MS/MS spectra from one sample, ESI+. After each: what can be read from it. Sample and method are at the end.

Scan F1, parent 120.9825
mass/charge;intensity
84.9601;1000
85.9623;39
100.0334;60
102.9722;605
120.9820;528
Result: Reads as inorganic or metal-containing ion. A better scan would help confirm this. Confidence 0.74. Eluted at 196 s.

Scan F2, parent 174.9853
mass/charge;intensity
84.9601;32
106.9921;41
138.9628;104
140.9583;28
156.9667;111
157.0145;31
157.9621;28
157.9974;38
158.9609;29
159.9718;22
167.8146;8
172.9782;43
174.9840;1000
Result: Reads as inorganic or metal-containing ion. A better scan would help confirm this. Confidence 0.69. Eluted at 196 s.

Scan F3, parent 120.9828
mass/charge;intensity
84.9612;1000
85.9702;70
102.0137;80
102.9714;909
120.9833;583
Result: Reads as inorganic or metal-containing ion. A better scan would help confirm this. Confidence 0.78. Eluted at 199 s.

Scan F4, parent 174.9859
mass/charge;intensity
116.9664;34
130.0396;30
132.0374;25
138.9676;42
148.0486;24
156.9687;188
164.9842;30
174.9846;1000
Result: Reads as inorganic or metal-containing ion. A better scan would help confirm this. Confidence 0.67. Eluted at 199 s.

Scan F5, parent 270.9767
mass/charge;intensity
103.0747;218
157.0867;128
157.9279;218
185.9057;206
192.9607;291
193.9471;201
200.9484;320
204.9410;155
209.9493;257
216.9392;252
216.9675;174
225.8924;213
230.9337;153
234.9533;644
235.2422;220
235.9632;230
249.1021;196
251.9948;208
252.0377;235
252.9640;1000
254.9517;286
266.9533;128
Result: Neutral losses: H2O to 252.9640, 2 H2O to 234.9533. Formula: undetermined. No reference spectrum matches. Eluted at 201 s.

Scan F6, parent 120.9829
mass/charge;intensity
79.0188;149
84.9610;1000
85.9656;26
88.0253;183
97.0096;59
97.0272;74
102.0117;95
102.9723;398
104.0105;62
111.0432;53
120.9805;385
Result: Reads as inorganic or metal-containing ion. A better scan would help confirm this. Confidence 0.68. Eluted at 203 s.

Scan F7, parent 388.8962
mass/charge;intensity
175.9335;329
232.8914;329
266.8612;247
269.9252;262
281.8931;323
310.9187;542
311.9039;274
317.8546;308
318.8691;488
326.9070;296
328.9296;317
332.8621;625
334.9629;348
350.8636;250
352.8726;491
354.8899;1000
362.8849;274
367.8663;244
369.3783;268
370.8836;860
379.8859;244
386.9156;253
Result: Neutral losses: H2O to 370.8836, 2 H2O to 352.8726. Formula: undetermined. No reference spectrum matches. Eluted at 204 s.

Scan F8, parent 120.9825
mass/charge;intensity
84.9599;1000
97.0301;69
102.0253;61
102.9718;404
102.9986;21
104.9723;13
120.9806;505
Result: Reads as inorganic or metal-containing ion. Confidence 0.80. Eluted at 204 s.

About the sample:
Acquired on: maXis
Run type: blank
Method: C18 reverse phase, ESI positive, maXis
Project: Shiseido skin samples
